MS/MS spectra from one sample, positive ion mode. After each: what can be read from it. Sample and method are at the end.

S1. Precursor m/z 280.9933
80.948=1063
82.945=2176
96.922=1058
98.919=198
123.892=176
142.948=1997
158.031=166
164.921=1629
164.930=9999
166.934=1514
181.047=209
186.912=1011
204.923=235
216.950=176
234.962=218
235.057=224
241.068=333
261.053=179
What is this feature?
Likely inorganic or metal-containing ion. Retention 0.4 min.

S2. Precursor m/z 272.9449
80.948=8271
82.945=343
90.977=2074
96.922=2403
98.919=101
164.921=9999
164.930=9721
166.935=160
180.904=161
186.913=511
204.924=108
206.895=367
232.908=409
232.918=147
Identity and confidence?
Likely inorganic or metal-containing ion. Retention 0.4 min.

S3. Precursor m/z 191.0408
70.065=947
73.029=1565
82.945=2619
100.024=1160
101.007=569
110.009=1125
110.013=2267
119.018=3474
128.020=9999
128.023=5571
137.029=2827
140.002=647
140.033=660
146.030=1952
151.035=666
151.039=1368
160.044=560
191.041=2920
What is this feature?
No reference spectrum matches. Formula: undetermined. Retention 0.5 min.

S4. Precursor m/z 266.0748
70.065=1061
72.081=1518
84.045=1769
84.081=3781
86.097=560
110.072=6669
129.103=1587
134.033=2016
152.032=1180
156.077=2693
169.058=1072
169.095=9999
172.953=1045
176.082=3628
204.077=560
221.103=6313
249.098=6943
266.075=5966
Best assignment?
Ion formula probably C9H13N3NaO5+. This ion alone may not settle the call. Retention 0.6 min.
Peaks: 266.075 C9H13N3NaO5+ (precursor); 169.058 C5H10N2NaO3+ (loss of C4H3NO2); 156.077 C6H10N3O2+; 152.032 C5H7NNaO3+; 134.033 C4H5N3NaO+; 129.103 C6H13N2O+; 110.072 C5H8N3+; 86.097 C5H12N+; 84.081 C5H10N+; 84.045 C4H6NO+; 72.081 C4H10N+; 70.065 C4H8N+

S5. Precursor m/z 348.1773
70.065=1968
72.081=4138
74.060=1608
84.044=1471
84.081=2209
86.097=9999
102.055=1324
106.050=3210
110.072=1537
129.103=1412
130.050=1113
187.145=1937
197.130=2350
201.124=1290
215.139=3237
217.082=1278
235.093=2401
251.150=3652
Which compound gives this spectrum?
Tentatively Glu-Leu-Ser, CC(C)CC(NC(=O)C(N)CCC(=O)O)C(=O)NC(CO)C(=O)O or a related isomer (C14H25N3O7, [M+H]+). Likely class: Polypeptides. Retention 0.9 min.
Peaks: 251.150 C11H23O6+ (loss of C3H3N3O); 235.093 C8H15N2O6+; 217.082 C8H13N2O5+; 215.139 C10H19N2O3+; 201.124 C9H17N2O3+; 197.130 C10H17N2O2+; 187.145 C9H19N2O2+; 130.050 C5H8NO3+; 129.103 C6H13N2O+; 110.072 C5H8N3+; 106.050 C3H8NO3+; 102.055 C4H8NO2+; 86.097 C5H12N+; 84.081 C5H10N+; 84.044 C4H6NO+; 74.060 C3H8NO+; 72.081 C4H10N+; 70.065 C4H8N+
Ranked candidates for C14H25N3O7 [M+H]+: Glu-Leu-Ser, CC(C)CC(NC(=O)C(N)CCC(=O)O)C(=O)NC(CO)C(=O)O (0.04); Leu-Glu-Ser, CC(C)CC(N)C(=O)NC(CCC(=O)O)C(=O)NC(CO)C(=O)O (0.04); Ile-Glu-Ser, CCC(C)C(N)C(=O)NC(CCC(=O)O)C(=O)NC(CO)C(=O)O (0.04); other (0.88)

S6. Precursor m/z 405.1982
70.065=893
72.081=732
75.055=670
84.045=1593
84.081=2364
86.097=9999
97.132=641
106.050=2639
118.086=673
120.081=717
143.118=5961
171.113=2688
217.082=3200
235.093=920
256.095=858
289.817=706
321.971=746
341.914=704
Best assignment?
Ion formula probably C16H29N4O8+. Retention 1.0 min.
Peaks: 235.093 C8H15N2O6+; 217.082 C8H13N2O5+; 171.113 C8H15N2O2+; 143.118 C7H15N2O+; 120.081 C8H10N+; 118.086 C5H12NO2+; 106.050 C3H8NO3+; 86.097 C5H12N+; 84.081 C5H10N+; 84.045 C4H6NO+; 75.055 C2H7N2O+; 72.081 C4H10N+; 70.065 C4H8N+
Ranked candidates for C16H28N4O8 [M+H]+: CC(C)CC(N)C(=O)NCC(=O)NC(CO)C(=O)NC(CCC(=O)O)C(=O)O (0.12); CCC(C)C(NC(=O)CN)C(=O)NC(CCC(=O)O)C(=O)NC(CO)C(=O)O (in silico) (0.04); other (0.84)

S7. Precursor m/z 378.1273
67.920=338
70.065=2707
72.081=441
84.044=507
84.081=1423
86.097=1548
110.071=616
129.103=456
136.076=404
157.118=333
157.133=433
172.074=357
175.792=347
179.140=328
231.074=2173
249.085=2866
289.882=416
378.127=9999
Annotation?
C15H21N3NaO7+; most likely C15H21N3O7 as [M+Na]+. No structure assigned. Likely class: Polypeptides. This ion alone may not settle the call. Retention 1.3 min.
Peaks: 378.127 C15H21N3NaO7+ (precursor); 249.085 C10H14N2NaO4+; 231.074 C10H12N2NaO3+; 172.074 C9H11NNaO+; 157.133 C8H17N2O+; 136.076 C8H10NO+; 129.103 C6H13N2O+; 110.071 C5H8N3+; 86.097 C5H12N+; 84.081 C5H10N+; 84.044 C4H6NO+; 72.081 C4H10N+; 70.065 C4H8N+

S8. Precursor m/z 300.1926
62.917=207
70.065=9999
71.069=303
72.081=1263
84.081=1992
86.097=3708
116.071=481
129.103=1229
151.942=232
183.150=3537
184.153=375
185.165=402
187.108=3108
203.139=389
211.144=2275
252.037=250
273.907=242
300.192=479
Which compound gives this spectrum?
C14H26N3O4+; most likely C14H25N3O4 as [M+H]+. No structure assigned. Retention 1.6 min.
Peaks: 300.192 C14H26N3O4+ (precursor); 211.144 C11H19N2O2+ (loss of C3H7NO2); 187.108 C8H15N2O3+; 185.165 C10H21N2O+; 183.150 C10H19N2O+; 129.103 C6H13N2O+; 116.071 C5H10NO2+; 86.097 C5H12N+; 84.081 C5H10N+; 72.081 C4H10N+; 70.065 C4H8N+
Ranked candidates for C14H25N3O4 [M+H]+: Ile-Pro-Ala, CCC(C)C(N)C(=O)N1CCCC1C(=O)NC(C)C(=O)O (0.16); Leu-Pro-Ala, CC(C)CC(N)C(=O)N1CCCC1C(=O)NC(C)C(=O)O (0.11); other (0.73)

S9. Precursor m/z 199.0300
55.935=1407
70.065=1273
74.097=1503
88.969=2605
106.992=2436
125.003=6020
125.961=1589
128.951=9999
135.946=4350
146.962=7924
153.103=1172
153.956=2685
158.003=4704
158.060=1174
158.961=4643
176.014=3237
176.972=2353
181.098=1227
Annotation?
Likely inorganic or metal-containing ion. Retention 2.1 min.

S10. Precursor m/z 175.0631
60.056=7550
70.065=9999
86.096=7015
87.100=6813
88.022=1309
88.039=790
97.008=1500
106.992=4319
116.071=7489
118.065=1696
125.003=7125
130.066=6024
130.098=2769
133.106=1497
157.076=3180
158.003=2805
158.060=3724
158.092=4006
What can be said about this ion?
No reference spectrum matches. Formula: undetermined. Small ions: 130.066 C9H8N+, 118.065 C8H8N+, 86.096 C5H12N+, 70.065 C4H8N+. Retention 2.2 min.

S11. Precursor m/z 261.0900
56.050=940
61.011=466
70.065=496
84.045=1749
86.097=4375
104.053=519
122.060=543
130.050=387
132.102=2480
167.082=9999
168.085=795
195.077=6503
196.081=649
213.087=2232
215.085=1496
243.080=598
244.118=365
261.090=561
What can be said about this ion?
C10H17N2O4S+; most likely C10H16N2O4S as [M+H]+. No structure assigned. Retention 2.3 min.
Peaks: 261.090 C10H17N2O4S+ (precursor); 243.080 C10H15N2O3S+ (loss of H2O); 215.085 C9H15N2O2S+ (loss of CH2O2); 213.087 C9H13N2O4+ (loss of CH4S); 195.077 C9H11N2O3+ (loss of CH6OS); 167.082 C8H11N2O2+ (loss of C2H6O2S); 132.102 C6H14NO2+; 122.060 C7H8NO+; 104.053 C4H10NS+; 86.097 C5H12N+; 84.045 C4H6NO+; 70.065 C4H8N+; 61.011 C2H5S+; 56.050 C3H6N+
Ranked candidates for C10H18N2O5S [M+H-H2O]+: Glu-Met, CSCCC(NC(=O)C(N)CCC(=O)O)C(=O)O (0.10); other (0.90)

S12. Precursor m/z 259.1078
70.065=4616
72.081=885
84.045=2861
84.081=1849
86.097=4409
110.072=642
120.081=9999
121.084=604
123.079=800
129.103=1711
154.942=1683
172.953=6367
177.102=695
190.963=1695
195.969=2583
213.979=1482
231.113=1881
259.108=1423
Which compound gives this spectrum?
C14H15N2O3+; most likely C14H14N2O3 as [M+H]+. No structure assigned. Likely class: Carboxylic acids and derivatives. Retention 2.6 min.
Peaks: 259.108 C14H15N2O3+ (precursor); 231.113 C13H15N2O2+ (loss of CO); 177.102 C10H13N2O+ (loss of C4H2O2); 120.081 C8H10N+; 84.081 C5H10N+; 84.045 C4H6NO+; 72.081 C4H10N+; 70.065 C4H8N+

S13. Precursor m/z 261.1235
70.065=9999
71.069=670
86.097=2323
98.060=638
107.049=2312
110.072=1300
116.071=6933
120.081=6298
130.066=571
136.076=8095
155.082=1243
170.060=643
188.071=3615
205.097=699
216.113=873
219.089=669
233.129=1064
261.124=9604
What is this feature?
[M+H]+ of C14H16N2O3: cyclo(tyrosyl-prolyl), O=C1NC(Cc2ccc(O)cc2)C(=O)N2CCCC12, or an isomer much like it. Likely class: Carboxylic acids and derivatives. This scan alone may not settle the call. Retention 3.0 min.
Peaks: 261.124 C14H17N2O3+ (precursor); 233.129 C13H17N2O2+ (loss of CO); 205.097 C11H13N2O2+ (loss of C3H4O); 188.071 C11H10NO2+ (loss of C3H7NO); 170.060 C11H8NO+ (loss of C3H9NO2); 155.082 C7H11N2O2+; 136.076 C8H10NO+; 130.066 C9H8N+; 120.081 C8H10N+; 116.071 C5H10NO2+; 107.049 C7H7O+; 98.060 C5H8NO+; 86.097 C5H12N+; 70.065 C4H8N+
Ranked candidates for C14H16N2O3 [M+H]+: cyclo(tyrosyl-prolyl), O=C1NC(Cc2ccc(O)cc2)C(=O)N2CCCC12 (0.93); other (0.07)

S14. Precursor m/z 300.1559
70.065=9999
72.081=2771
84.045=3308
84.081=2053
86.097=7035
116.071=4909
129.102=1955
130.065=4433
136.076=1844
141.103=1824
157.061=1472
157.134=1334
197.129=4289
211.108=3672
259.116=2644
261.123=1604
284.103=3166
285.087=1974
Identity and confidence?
Ion formula probably C13H22N3O5+. Retention 3.0 min.
Peaks: 259.116 C10H17N3O5+•; 211.108 C10H15N2O3+ (loss of C3H7NO2); 197.129 C10H17N2O2+; 157.134 C8H17N2O+; 157.061 C6H9N2O3+; 141.103 C7H13N2O+; 136.076 C8H10NO+; 130.065 C9H8N+; 129.102 C6H13N2O+; 116.071 C5H10NO2+; 86.097 C5H12N+; 84.081 C5H10N+; 84.045 C4H6NO+; 72.081 C4H10N+; 70.065 C4H8N+

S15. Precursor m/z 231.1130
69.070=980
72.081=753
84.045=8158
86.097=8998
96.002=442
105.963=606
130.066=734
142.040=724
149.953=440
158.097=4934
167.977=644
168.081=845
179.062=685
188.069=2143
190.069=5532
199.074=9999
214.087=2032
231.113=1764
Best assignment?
The ion is C13H15N2O2+. Retention 3.2 min.

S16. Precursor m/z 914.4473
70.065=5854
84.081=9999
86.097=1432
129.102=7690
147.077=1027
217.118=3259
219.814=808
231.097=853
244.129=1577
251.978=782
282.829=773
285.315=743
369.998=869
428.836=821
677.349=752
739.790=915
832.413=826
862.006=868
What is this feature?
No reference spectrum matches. Formula: undetermined. Small ions: 147.077 C5H11N2O3+, 129.102 C6H13N2O+, 86.097 C5H12N+, 84.081 C5H10N+, 70.065 C4H8N+. Retention 3.4 min.

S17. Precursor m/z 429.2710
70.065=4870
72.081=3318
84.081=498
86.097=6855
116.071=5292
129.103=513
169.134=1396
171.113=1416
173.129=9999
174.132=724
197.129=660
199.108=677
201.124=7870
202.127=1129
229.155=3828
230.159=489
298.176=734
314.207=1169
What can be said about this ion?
C20H37N4O6+; most likely C20H36N4O6 as [M+H]+. No structure assigned. Retention 3.6 min.
Peaks: 314.207 C15H28N3O4+; 298.176 C14H24N3O4+; 229.155 C11H21N2O3+; 201.124 C9H17N2O3+; 199.108 C9H15N2O3+; 197.129 C10H17N2O2+; 173.129 C8H17N2O2+; 171.113 C8H15N2O2+; 169.134 C9H17N2O+; 129.103 C6H13N2O+; 116.071 C5H10NO2+; 86.097 C5H12N+; 84.081 C5H10N+; 72.081 C4H10N+; 70.065 C4H8N+

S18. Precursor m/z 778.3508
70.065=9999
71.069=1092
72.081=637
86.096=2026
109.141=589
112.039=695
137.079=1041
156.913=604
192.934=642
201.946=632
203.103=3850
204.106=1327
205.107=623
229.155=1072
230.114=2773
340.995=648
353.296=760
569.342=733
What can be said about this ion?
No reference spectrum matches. Formula: undetermined. Small ions: 112.039 C5H6NO2+, 86.096 C5H12N+, 72.081 C4H10N+, 70.065 C4H8N+. Retention 4.1 min.

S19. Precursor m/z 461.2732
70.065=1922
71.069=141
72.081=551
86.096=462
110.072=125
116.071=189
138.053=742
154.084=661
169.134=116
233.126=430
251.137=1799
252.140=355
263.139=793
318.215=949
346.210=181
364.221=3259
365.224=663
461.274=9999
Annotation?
C22H38N4NaO5+; most likely C22H38N4O5 as [M+Na]+. No structure assigned. Likely class: Polypeptides. Retention 4.2 min.
Peaks: 461.274 C22H38N4NaO5+ (precursor); 364.221 C17H31N3NaO4+ (loss of C5H7NO); 346.210 C17H29N3NaO3+; 318.215 C16H29N3NaO2+; 263.139 C14H19N2O3+; 251.137 C11H20N2NaO3+; 233.126 C11H18N2NaO2+; 154.084 C6H13NNaO2+; 138.053 C5H9NNaO2+; 116.071 C5H10NO2+; 86.096 C5H12N+; 72.081 C4H10N+; 70.065 C4H8N+

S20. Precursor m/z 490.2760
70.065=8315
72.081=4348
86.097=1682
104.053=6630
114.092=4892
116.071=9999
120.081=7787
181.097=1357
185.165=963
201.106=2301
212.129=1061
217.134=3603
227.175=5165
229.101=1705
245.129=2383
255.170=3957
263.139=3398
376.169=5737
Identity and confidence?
C22H40N3O9+; most likely C22H39N3O9 as [M+H]+. No structure assigned. Likely class: Carboxylic acids and derivatives. This scan alone may not settle the call. Retention 4.3 min.
Peaks: 263.139 C14H19N2O3+; 255.170 C13H23N2O3+; 245.129 C14H17N2O2+; 229.101 C18H13+; 227.175 C12H23N2O2+; 217.134 C13H17N2O+; 212.129 C11H18NO3+; 185.165 C10H21N2O+; 181.097 C9H13N2O2+; 120.081 C8H10N+; 116.071 C5H10NO2+; 114.092 C6H12NO+; 86.097 C5H12N+; 72.081 C4H10N+; 70.065 C4H8N+

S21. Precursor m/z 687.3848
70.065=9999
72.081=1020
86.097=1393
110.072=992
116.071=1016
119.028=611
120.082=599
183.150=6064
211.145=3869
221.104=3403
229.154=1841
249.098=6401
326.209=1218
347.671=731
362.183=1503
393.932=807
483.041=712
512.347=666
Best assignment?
C33H51N8O8+; most likely C33H50N8O8 as [M+H]+. No structure assigned. Retention 4.6 min.
Peaks: 249.098 C11H13N4O3+; 221.104 C10H13N4O2+; 211.145 C11H19N2O2+; 183.150 C10H19N2O+; 120.082 C8H10N+; 116.071 C5H10NO2+; 110.072 C5H8N3+; 86.097 C5H12N+; 72.081 C4H10N+; 70.065 C4H8N+

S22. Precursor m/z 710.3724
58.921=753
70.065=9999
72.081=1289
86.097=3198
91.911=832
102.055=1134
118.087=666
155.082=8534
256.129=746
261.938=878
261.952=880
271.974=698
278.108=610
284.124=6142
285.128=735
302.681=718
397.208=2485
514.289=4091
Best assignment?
C32H52N7O11+; most likely C32H51N7O11 as [M+H]+. No structure assigned. Retention 4.8 min.
Peaks: 514.289 C23H40N5O8+; 284.124 C12H18N3O5+; 155.082 C7H11N2O2+; 118.087 C5H12NO2+; 102.055 C4H8NO2+; 86.097 C5H12N+; 72.081 C4H10N+; 70.065 C4H8N+

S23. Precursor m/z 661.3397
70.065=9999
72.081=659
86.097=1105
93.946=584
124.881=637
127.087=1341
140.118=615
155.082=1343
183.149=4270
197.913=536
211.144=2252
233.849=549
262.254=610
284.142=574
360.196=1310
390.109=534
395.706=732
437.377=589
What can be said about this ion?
Ion formula probably C32H49N6O7S+. Retention 5.0 min.
Peaks: 390.109 C13H20N5O7S+; 262.254 C18H32N+; 211.144 C11H19N2O2+; 183.149 C10H19N2O+; 155.082 C7H11N2O2+; 140.118 C7H14N3+; 127.087 C6H11N2O+; 86.097 C5H12N+; 72.081 C4H10N+; 70.065 C4H8N+

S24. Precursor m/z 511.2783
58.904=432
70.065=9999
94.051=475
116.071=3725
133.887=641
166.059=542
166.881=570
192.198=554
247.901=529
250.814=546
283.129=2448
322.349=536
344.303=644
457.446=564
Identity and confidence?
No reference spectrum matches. Formula: undetermined. Small ions: 116.071 C5H10NO2+, 70.065 C4H8N+. Retention 5.3 min.

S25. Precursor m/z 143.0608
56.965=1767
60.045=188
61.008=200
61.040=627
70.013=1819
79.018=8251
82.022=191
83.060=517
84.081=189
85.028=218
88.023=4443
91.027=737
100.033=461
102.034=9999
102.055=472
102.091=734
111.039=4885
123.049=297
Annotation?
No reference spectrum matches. Formula: undetermined. Small ions: 102.034 C7H4N+. Retention 6.0 min.

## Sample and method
Sample origin: Staphylococcus aureus
MS platform: Q Exactive
Preparation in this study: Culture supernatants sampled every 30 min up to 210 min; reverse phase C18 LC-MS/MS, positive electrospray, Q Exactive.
Material: culture supernatant
Time: 150 min
Medium: RPMI + 10% LB
Method: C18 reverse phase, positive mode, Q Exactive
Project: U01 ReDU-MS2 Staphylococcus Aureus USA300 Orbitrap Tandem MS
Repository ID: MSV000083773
